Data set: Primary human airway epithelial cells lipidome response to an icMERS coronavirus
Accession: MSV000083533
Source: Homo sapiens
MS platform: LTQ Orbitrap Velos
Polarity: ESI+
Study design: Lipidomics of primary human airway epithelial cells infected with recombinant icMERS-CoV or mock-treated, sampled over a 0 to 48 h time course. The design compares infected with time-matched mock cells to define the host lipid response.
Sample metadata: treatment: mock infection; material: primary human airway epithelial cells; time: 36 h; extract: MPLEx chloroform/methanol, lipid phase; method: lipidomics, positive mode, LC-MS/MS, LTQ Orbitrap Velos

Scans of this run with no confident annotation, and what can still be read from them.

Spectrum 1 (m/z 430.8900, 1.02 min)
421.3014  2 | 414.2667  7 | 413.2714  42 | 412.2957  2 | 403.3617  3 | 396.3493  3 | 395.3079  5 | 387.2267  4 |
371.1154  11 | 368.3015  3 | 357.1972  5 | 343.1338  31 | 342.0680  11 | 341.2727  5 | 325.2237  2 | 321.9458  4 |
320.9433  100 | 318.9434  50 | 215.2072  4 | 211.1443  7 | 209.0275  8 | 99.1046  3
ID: Likely inorganic or metal-containing ion. This scan alone may not settle the call. Confidence 0.76.

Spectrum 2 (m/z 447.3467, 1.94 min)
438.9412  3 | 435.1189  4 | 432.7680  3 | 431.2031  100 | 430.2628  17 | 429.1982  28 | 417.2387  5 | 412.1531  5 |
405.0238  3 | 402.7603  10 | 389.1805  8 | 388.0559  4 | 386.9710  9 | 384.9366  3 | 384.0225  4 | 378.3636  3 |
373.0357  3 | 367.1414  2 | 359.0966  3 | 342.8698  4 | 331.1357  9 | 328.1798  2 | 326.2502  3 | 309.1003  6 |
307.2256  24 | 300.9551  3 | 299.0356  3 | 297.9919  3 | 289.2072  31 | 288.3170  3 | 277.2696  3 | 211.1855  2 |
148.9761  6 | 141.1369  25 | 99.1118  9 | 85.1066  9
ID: Ion formula probably C28H47O4+. Much of the strong signal is not assigned to this ion.

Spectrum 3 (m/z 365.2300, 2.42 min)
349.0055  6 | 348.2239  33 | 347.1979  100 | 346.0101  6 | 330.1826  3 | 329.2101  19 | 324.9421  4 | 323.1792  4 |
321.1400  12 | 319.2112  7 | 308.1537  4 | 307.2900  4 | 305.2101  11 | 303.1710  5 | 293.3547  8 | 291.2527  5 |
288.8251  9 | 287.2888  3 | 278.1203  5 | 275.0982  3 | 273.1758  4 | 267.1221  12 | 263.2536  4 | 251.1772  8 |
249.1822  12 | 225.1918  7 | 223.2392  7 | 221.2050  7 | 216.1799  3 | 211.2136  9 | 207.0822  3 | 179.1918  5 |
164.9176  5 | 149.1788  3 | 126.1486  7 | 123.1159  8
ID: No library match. No confident formula. Neutral losses: 2 H2O to 329.2101, C2H4O2 to 305.2101.
